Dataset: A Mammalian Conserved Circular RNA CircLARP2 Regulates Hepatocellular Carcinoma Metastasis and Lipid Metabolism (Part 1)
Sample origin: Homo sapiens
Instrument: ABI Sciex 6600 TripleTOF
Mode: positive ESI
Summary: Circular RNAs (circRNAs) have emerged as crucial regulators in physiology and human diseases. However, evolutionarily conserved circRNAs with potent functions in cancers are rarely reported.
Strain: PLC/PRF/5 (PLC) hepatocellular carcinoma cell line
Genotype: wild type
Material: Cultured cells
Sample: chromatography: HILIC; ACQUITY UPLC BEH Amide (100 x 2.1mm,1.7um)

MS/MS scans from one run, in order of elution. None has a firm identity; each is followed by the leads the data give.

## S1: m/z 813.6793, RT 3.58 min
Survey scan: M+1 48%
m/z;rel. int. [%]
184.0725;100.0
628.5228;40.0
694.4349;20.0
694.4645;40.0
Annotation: Probably SM 42:2;O2, C47H93N2O6P, as [M+H]+. Estimated probability 0.81.

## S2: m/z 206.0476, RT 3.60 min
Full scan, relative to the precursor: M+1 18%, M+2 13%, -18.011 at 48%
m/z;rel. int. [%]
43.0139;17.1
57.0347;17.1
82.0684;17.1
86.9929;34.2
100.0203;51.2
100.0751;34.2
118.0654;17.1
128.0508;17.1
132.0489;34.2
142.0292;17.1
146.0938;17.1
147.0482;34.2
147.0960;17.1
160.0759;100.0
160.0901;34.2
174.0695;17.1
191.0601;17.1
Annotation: Low-mass fragments fit 118.0654 C8H8N+, 57.0347 C3H5O+.

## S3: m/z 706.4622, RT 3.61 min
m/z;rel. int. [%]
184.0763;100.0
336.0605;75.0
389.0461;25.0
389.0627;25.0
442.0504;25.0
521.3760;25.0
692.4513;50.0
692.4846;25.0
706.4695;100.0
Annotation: Fragment formulas: 692.4513 C35H67NO10P+, 184.0763 C12H10NO+. Ion formula probably C36H69NO10P+. Estimated probability 0.54. The spectrum may be mixed.

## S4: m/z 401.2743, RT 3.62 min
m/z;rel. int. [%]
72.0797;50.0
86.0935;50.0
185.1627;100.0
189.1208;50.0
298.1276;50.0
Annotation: Ion formula probably C19H37N4O5+. Much of the strong signal is not assigned to this ion. The spectrum may be mixed.

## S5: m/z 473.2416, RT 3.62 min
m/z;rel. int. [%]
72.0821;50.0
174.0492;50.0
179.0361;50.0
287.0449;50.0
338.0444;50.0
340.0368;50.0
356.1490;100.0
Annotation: Ion formula probably C21H37N4O6S+. Another ion of the same compound would help confirm this. Estimated probability 0.74. The spectrum may be mixed.

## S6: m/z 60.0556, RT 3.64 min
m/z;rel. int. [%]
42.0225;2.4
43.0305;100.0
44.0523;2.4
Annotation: Ion formula probably CH6N3+.

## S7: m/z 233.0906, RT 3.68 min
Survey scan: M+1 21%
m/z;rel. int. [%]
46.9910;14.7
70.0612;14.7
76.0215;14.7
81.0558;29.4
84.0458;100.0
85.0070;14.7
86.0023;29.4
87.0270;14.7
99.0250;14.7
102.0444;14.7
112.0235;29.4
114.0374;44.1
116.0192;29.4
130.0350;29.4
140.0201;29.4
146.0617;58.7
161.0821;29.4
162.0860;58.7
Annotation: Ion formula probably C12H13N2O3+. Another ion of the same compound would help confirm this. Much of the strong signal is not assigned to this ion.

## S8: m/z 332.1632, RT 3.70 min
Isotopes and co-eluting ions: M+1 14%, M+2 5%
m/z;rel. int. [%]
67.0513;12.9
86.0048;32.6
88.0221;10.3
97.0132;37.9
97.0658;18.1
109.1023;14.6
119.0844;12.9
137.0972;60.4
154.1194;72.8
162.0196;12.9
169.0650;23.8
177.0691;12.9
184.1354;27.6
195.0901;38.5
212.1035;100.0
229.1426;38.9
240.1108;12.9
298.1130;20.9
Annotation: Low-mass fragments fit 137.0972 C9H13O+, 109.1023 C8H13+, 97.0658 C6H9O+.

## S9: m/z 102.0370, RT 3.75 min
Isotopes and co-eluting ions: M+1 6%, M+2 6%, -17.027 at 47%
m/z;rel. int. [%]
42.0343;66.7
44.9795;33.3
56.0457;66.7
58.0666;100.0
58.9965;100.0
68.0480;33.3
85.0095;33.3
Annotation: Ion formula probably C4H8NS+. Possibly formed in the source.

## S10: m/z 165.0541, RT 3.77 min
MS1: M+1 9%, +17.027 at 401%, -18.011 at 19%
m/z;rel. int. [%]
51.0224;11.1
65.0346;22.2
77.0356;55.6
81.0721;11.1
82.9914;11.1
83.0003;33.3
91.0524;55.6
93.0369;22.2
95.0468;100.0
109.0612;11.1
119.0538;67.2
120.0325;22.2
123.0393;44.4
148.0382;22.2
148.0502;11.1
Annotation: Ion formula C9H9O3+; adduct and structure open. Another ion of the same compound would help confirm this. Much of the strong signal is not assigned to this ion.

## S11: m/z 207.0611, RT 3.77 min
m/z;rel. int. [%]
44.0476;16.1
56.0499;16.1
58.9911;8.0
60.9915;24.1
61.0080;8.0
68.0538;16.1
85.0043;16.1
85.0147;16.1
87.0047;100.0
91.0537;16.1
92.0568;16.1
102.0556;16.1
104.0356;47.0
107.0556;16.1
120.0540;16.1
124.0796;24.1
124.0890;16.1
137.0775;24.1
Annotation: Ion formula C7H13N2O3S+; adduct and structure open. The selected precursor is its M+2 isotope peak. The spectrum may be mixed.

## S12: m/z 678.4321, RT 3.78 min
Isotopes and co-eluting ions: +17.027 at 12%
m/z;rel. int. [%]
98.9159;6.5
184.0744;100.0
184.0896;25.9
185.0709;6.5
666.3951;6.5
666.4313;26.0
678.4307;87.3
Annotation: A weak lead: PS 28:1, C34H64NO10P, [M+H]+. Estimated probability 0.59.

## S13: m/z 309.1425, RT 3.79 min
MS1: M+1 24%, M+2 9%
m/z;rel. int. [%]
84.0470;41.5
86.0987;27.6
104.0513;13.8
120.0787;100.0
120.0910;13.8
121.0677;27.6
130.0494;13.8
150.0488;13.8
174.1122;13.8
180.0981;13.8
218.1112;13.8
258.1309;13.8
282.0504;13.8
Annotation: Main product ions: 174.1122 C8H16NO3+, 130.0494 C5H8NO3+. Ion formula probably C15H21N2O5+. Much of the strong signal is not assigned to this ion.

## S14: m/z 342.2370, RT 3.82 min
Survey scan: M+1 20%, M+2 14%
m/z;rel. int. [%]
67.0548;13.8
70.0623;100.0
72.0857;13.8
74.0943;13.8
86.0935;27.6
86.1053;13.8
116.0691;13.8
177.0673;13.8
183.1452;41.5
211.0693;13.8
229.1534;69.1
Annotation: Ion formula C17H32N3O4+; adduct and structure open. This scan alone may not settle the call.

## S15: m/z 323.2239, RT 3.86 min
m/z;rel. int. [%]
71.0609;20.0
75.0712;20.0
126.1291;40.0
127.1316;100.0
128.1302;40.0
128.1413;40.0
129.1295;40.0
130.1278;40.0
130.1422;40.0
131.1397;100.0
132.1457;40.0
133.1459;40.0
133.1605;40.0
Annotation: Low-mass fragments fit 133.1459 C5H17N4+, 71.0609 C3H7N2+.

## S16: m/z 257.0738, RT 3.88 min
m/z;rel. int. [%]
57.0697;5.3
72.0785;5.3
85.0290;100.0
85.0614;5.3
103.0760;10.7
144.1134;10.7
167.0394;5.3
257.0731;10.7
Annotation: Low-mass fragments fit 103.0760 C5H11O2+, 85.0290 C4H5O2+, 57.0697 C4H9+.

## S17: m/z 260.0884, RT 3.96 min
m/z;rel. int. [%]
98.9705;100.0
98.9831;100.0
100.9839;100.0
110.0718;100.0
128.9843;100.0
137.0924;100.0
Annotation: Ion formula probably C12H15NNaO4+. Another ion of the same compound would help confirm this. Estimated probability 0.65.

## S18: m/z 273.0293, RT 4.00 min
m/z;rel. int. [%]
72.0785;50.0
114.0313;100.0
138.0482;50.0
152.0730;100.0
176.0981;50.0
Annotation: C8H14KN2O4S+; most likely C8H14N2O4S as [M+K]+. No structure assigned. Another ion of the same compound would help confirm this. Estimated probability 0.81.

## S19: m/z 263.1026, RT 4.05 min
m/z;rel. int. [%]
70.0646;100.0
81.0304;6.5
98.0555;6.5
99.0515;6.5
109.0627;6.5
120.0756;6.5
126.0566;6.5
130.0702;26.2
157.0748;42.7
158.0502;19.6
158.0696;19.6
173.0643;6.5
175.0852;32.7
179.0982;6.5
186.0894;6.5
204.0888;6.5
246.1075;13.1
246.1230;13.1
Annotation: Ion formula probably C13H15N2O4+. This spectrum alone may not be enough to confirm it. Estimated probability 0.78. The spectrum may be mixed.
Chance of each structure for C13H14N2O4 [M+H]+: Pukeleimide E, C=C1CC(=CC(=O)N2CC(OC)=CC2=O)N(C)C1=O: 47% | something else: 53%

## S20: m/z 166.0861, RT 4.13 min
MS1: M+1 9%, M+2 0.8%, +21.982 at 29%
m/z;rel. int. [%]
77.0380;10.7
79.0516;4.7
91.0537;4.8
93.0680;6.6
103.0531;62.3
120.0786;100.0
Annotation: Ion formula C9H12NO2+; adduct and structure open. Another ion of the same compound would help confirm this.

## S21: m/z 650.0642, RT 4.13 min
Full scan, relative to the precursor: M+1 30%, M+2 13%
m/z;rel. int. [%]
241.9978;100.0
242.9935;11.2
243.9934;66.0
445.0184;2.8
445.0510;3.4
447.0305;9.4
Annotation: Candidate ion formulas, none certain: C30H21NO14P+, score 0.21.

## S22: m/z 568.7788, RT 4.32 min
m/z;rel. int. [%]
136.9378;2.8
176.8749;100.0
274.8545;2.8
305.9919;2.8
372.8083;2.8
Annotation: Reads as inorganic or metal-containing ion. Estimated probability 0.65.

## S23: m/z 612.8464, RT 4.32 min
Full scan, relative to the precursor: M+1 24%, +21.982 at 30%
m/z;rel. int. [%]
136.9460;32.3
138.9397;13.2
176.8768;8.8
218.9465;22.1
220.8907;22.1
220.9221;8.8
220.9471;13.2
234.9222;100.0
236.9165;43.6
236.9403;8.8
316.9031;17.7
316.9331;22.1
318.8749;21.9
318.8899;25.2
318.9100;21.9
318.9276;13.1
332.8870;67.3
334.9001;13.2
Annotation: Reads as inorganic or metal-containing ion. Estimated probability 0.65.

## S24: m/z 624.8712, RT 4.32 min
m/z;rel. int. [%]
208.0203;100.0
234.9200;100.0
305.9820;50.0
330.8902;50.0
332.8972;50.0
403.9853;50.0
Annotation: Reads as inorganic or metal-containing ion. Estimated probability 0.65.

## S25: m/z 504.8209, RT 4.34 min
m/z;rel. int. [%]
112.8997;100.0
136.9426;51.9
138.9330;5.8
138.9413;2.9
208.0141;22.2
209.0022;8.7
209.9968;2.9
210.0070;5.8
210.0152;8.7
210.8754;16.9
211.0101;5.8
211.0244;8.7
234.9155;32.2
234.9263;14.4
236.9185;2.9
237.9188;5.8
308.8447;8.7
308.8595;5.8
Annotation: Reads as inorganic or metal-containing ion. Estimated probability 0.65.
